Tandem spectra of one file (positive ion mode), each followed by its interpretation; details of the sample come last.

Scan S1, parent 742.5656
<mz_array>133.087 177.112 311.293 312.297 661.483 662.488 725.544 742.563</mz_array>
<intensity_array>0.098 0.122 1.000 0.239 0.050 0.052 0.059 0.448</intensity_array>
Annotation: Tentatively CCCCCCCCCCCCCCCCCC(=O)OCCOCCOCCOCCOCCOCCOCCOCCOCCOCCO or a related isomer (C38H76O12, [M+NH4]+). (p = 0.66). RT 8.1 min.
Structure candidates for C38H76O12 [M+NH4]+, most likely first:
- CCCCCCCCCCCCCCCCCC(=O)OCCOCCOCCOCCOCCOCCOCCOCCOCCOCCO 0.66
- not listed 0.34
Peak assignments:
- 742.563 C38H80NO12+ (precursor)
- 725.544 C38H77O12+ (NH3 lost)
- 662.488 C35H68NO10+ (C3H12O2 lost)
- 661.483 C36H69O10+ (C2H11NO2 lost)
- 311.293 C20H39O2+
- 177.112 C8H17O4+
- 133.087 C6H13O3+

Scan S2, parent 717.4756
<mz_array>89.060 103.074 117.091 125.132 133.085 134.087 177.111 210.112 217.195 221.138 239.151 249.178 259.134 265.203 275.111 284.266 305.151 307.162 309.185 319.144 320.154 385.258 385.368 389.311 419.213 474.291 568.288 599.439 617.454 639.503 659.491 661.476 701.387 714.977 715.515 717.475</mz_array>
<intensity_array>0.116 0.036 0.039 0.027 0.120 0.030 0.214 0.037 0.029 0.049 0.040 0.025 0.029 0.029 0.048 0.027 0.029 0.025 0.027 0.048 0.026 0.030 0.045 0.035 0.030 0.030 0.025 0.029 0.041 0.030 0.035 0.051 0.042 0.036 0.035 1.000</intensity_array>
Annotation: Low-mass fragments fit 125.132 C9H17+, 89.060 C4H9O2+. No confident formula. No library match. RT 8.1 min.

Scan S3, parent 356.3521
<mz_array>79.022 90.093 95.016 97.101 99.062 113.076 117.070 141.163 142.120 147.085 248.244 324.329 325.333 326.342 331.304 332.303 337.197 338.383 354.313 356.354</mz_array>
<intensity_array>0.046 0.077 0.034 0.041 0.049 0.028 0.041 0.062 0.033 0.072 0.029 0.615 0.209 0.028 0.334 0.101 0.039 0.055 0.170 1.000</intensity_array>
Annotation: Tentative composition C22H46NO2+. This scan alone may not settle the call. RT 8.1 min.

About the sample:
Sample origin: Homo sapiens
Instrument: maXis
Preparation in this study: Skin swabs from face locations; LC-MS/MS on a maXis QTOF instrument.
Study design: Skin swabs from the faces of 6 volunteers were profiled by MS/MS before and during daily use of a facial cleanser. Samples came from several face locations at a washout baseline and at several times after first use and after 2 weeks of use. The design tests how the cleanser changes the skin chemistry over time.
Sample: material: facial skin swab; treatment: Colgate facial cleanser; time: day 14, 24 hours after use
Data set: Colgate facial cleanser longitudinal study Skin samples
